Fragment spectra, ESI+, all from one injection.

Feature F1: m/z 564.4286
• 120.9953, 999 <C3H5O3S+>
• 102.9848, 347 <C3H3O2S+>
• 193.0163, 52 <C6H9O5S+>
Result: Ion C30H62NO6S+, likely [M+NH4]+ of C30H58O6S; structure open. Estimated probability 0.83. Retention time: 2788 s.
Chance of each structure for C30H58O6S [M+NH4]+: Propanoic acid, 3,3'-sulfonylbis-, didodecyl ester, CCCCCCCCCCCCOC(=O)CCS(=O)(=O)CCC(=O)OCCCCCCCCCCCC (0.46); not listed (0.54)

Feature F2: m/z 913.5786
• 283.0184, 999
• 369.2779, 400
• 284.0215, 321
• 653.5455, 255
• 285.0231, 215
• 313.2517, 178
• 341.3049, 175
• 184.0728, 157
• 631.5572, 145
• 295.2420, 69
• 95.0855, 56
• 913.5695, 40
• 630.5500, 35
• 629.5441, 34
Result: Best ion formula, uncertain: C49H86O13P+. Retention time: 2828 s.

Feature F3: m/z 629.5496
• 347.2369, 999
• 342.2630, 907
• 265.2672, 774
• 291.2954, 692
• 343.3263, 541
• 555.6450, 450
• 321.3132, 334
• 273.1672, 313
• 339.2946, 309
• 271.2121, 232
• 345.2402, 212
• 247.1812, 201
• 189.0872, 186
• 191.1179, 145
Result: Composition C41H73O4+; not identified further. This scan alone may not settle the call. Retention time: 2847 s.

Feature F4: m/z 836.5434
• 184.0730, 999 <C5H15NO4P+>
• 651.5313, 348
• 341.3058, 163 <C21H41O3+>
• 146.9814, 115
• 95.0856, 91 <C7H11+>
• 91.0543, 85 <C7H7+>
• 152.8857, 77
• 341.0113, 73
• 622.4394, 73
• 324.9789, 67
• 207.9991, 65
• 595.4590, 65
• 542.1510, 61
• 141.0094, 56
Result: Probably PS 40:6, C46H78NO10P, as [M+H]+. Estimated probability 0.83. Retention time: 2859 s.

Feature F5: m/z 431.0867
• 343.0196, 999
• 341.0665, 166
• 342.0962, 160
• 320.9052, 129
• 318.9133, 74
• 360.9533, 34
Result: Likely inorganic or metal-containing ion. This scan alone may not settle the call. Estimated probability 0.78. Retention time: 2862 s.

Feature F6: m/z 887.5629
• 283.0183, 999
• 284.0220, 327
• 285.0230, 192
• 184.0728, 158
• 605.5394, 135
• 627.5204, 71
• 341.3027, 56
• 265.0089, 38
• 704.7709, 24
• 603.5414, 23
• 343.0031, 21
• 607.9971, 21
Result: Best ion formula, uncertain: C47H84O13P+. This scan alone may not settle the call. Retention time: 2862 s.

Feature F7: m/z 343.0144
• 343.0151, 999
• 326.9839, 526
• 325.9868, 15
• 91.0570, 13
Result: Candidate ion formulas, none certain: C16H9Cl2N4O+ 0.59; C13H12ClN2O5S+ 0.31; C14H12KN2O4S+ 0.09. The first would be C16H8Cl2N4O as [M+H]+. Retention time: 2863 s.

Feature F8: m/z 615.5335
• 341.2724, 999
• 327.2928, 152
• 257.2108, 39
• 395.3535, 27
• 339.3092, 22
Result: Best ion formula, uncertain: C40H71O4+. This scan alone may not settle the call. Some main peaks are unassigned, so the spectrum may be mixed. Retention time: 2868 s.

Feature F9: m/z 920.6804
• 264.2681, 999 <C18H34N+>
• 520.5077, 382 <C34H66NO2+>
• 282.2787, 118 <C18H36NO+>
• 502.4978, 107 <C34H64NO+>
• 252.2679, 74 <C17H34N+>
• 490.4960, 39
• 256.2622, 25
• 844.6165, 24
Result: Ion C48H94N3O13+, likely [M+NH4]+ of C48H90N2O13; structure open. Estimated probability 0.77. Retention time: 2876 s.
Chance of each structure for C48H90N2O13 [M+NH4]+: CCCCCCCCCCCCCC=CC(O)C(COC1OC(CO)C(OC2OC(CO)C(O)C(O)C2NC(C)=O)C(O)C1O)NC(=O)CCCCCCCCCCCCCCC (in silico) (0.09); CCCCCCCCCCCCCC=CC(O)C(COC1OC(CO)C(OC2OC(CO)C(O)C(O)C2O)C(O)C1NC(C)=O)NC(=O)CCCCCCCCCCCCCCC (0.03); not listed (0.88)

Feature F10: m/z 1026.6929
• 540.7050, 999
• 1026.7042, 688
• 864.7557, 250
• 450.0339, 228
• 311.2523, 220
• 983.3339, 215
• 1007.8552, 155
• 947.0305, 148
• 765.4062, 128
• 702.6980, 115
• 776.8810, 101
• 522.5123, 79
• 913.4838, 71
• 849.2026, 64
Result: Best ion formula, uncertain: C52H100NO18+. This scan alone may not settle the call. Some main peaks are unassigned, so the spectrum may be mixed. Retention time: 2907 s.

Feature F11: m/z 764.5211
• 623.5308, 999
• 666.4645, 189 <C41H65NO4P+>
• 183.9629, 52
• 579.5240, 45
Result: Probably PE 38:6, C43H74NO8P, as [M+H]+. Estimated probability 0.72. Retention time: 2942 s.

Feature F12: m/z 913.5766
• 283.0182, 999 <C6H13NaO9P+>
• 284.0218, 295
• 285.0226, 191
• 184.0728, 190 <C9H12O4+•>
• 265.0080, 86 <C6H11NaO8P+>
• 203.0519, 72 <C6H12NaO6+>
• 95.0856, 70 <C7H11+>
• 341.3036, 64 <C21H41O3+>
• 313.2527, 47 <C22H33O+>
• 631.5546, 43
• 121.1008, 39
• 109.1009, 28
• 342.3093, 27
• 369.2788, 24
Result: Ion C47H87NaO13P+, likely [M+Na]+ of C47H87O13P; structure open. Likely class: Glycerophospholipids. Estimated probability 0.80. Retention time: 2943 s.

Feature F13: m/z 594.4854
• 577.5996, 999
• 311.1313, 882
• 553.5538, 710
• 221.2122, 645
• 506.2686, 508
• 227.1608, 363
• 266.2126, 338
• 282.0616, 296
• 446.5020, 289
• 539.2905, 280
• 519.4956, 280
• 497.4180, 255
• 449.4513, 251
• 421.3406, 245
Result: Composition C32H69NO6P+; not identified further. This scan alone may not settle the call. Retention time: 2947 s.

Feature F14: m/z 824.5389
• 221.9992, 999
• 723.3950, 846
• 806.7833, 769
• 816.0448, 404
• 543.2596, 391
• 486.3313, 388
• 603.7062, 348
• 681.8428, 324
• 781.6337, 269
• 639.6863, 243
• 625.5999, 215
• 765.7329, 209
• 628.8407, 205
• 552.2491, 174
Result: Composition C43H80NNaO10P+; not identified further. This scan alone may not settle the call. Retention time: 2950 s.

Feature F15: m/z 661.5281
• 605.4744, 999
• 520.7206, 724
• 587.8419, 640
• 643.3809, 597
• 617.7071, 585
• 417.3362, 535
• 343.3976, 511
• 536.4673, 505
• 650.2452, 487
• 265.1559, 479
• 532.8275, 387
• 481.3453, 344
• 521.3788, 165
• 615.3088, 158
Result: Composition C36H74N2O6P+; not identified further. This scan alone may not settle the call. Retention time: 2951 s.

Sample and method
Organism or sample type: Homo sapiens
Instrument: LTQ Orbitrap Velos
Study design: Human Calu-3 lung cells were infected with pandemic H1N1 influenza virus (Cal04) or mock-infected, and lipids were profiled over a time course. Five biological replicates per condition and time point were collected.
Sample metadata: material: cultured lung cells, lipid extract; method: lipidomics LC-MS/MS, positive mode, C18 column, LTQ Orbitrap Velos; treatment: pandemic H1N1 influenza virus (Cal04); extract: MPLEx chloroform/methanol, organic phase (lipids); strain: Calu-3; time: 36 h
Data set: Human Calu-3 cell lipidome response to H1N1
